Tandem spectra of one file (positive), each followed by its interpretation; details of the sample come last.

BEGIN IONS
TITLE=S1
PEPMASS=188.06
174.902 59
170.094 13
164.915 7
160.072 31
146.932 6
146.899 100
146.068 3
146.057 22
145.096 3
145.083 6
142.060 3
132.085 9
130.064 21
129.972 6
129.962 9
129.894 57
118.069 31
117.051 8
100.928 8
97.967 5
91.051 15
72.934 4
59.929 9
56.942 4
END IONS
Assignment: Reads as inorganic or metal-containing ion. This scan alone may not settle the call. Eluted at 8.5 min.

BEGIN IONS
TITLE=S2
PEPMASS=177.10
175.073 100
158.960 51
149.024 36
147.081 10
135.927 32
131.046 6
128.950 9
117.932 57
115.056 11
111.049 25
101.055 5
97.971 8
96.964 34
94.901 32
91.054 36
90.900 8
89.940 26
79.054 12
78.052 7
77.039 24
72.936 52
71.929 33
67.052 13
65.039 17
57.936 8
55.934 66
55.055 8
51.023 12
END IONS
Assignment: Reads as inorganic or metal-containing ion. This scan alone may not settle the call. Eluted at 8.2 min.

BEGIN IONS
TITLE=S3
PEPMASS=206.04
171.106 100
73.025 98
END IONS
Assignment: Reads as inorganic or metal-containing ion. This scan alone may not settle the call. Eluted at 8.3 min.

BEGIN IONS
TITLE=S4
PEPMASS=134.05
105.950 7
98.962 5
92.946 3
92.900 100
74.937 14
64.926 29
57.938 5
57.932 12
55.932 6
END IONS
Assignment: Reads as inorganic or metal-containing ion. Eluted at 8.3 min.

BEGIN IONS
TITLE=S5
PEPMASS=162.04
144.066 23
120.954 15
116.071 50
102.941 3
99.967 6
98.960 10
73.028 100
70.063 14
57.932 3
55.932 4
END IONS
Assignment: No confident formula. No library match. Eluted at 8.3 min.

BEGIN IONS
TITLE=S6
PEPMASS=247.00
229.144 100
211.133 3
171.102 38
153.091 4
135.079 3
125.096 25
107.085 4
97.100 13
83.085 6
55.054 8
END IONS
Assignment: Reads as inorganic or metal-containing ion. This scan alone may not settle the call. Eluted at 8.6 min.

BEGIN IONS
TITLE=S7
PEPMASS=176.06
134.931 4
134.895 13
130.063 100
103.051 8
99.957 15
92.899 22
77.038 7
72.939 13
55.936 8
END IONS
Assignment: Reads as inorganic or metal-containing ion. This scan alone may not settle the call. Eluted at 8.5 min.

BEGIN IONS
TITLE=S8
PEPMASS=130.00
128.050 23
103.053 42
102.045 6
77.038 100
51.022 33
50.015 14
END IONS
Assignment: Reads as inorganic or metal-containing ion. This scan alone may not settle the call. Eluted at 8.5 min.

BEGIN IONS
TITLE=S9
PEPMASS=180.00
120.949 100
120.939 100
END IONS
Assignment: Reads as inorganic or metal-containing ion. This scan alone may not settle the call. Eluted at 8.3 min.

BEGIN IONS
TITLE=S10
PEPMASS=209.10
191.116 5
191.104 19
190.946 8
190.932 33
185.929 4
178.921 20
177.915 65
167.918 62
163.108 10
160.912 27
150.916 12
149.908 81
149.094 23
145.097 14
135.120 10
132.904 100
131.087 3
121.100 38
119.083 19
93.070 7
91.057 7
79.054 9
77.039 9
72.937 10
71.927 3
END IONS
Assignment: Reads as inorganic or metal-containing ion. Eluted at 8.4 min.

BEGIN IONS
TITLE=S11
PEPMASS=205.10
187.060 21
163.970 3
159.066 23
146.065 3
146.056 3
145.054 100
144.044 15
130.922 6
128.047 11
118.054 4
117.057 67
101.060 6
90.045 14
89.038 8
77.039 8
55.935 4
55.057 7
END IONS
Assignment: Reads as inorganic or metal-containing ion. This scan alone may not settle the call. The spectrum may be mixed. Eluted at 8.5 min.

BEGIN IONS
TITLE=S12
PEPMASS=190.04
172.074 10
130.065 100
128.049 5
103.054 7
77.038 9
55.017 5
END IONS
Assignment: Reads as inorganic or metal-containing ion. This scan alone may not settle the call. Eluted at 8.6 min.

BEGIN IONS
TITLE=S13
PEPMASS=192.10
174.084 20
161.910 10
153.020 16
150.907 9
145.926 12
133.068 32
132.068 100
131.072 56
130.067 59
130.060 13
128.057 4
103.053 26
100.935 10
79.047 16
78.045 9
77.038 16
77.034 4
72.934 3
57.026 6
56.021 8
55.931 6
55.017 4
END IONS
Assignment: Reads as inorganic or metal-containing ion. This scan alone may not settle the call. Eluted at 8.6 min.

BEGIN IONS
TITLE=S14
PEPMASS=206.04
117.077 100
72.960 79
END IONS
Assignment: Reads as inorganic or metal-containing ion. This scan alone may not settle the call. Eluted at 8.4 min.

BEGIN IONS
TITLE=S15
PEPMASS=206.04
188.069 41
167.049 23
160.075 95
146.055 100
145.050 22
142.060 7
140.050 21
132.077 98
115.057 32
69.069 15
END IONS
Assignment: No confident formula. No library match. Eluted at 8.6 min.

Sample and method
Source: Mus musculus
Mass spectrometer: ABI Sciex 5600 TripleTOF
Genotype: wild type
Treatment: PCB126
Material: serum
Run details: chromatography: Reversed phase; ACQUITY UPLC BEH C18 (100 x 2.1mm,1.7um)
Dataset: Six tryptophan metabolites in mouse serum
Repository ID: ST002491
